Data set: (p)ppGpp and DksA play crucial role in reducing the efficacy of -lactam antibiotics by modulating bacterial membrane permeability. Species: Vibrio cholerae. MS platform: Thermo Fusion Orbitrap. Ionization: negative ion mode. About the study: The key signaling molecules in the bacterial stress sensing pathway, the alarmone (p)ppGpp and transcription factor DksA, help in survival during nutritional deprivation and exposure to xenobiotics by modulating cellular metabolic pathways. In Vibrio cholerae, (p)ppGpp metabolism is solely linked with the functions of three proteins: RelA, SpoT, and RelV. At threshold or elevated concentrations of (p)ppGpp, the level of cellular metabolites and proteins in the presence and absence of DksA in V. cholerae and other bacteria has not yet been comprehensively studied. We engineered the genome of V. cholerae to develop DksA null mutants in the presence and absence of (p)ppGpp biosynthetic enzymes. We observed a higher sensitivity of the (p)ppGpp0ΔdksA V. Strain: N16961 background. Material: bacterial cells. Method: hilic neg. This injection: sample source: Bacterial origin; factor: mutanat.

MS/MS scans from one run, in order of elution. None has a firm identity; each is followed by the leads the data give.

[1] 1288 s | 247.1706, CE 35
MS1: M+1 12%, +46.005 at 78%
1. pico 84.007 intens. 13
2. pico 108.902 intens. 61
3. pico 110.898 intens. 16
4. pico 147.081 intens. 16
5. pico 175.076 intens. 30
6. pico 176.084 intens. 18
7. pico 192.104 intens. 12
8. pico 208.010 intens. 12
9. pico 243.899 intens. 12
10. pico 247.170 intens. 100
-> Tentative composition C16H23O2-.

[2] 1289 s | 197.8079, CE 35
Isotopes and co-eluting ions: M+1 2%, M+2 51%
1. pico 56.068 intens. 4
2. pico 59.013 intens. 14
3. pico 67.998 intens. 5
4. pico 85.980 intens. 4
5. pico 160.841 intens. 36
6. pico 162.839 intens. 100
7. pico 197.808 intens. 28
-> Reads as inorganic or metal-containing ion.

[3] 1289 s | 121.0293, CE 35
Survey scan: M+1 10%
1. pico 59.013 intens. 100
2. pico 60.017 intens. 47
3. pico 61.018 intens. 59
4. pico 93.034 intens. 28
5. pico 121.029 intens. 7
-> Ion C7H5O2-, likely [M-H]- of C7H6O2; structure open.

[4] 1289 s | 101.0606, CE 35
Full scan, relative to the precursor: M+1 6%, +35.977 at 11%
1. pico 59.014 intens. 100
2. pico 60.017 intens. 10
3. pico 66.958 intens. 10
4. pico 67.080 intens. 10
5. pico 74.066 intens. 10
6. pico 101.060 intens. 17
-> Tentative composition C5H9O2-.
Annotated peaks: 59.014 C2H3O2- (loss of C3H6); 101.060 C5H9O2- (precursor)

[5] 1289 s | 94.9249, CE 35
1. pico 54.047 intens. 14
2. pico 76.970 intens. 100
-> Reads as inorganic or metal-containing ion. This scan alone may not settle the call.

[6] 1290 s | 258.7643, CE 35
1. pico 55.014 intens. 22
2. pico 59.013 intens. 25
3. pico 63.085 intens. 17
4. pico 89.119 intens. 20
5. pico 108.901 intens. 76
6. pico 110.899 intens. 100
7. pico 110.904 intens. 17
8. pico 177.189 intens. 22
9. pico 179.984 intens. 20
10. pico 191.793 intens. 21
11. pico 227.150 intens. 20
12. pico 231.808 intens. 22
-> Reads as inorganic or metal-containing ion. This scan alone may not settle the call.

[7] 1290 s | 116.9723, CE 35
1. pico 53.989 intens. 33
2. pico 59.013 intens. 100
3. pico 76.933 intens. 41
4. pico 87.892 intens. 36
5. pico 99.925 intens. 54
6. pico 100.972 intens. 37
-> Reads as inorganic or metal-containing ion.

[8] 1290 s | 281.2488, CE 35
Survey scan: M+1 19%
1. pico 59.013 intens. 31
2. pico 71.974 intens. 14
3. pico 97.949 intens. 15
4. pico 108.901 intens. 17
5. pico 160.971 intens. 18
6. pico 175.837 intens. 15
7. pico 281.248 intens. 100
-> Tentative composition C18H33O2-.
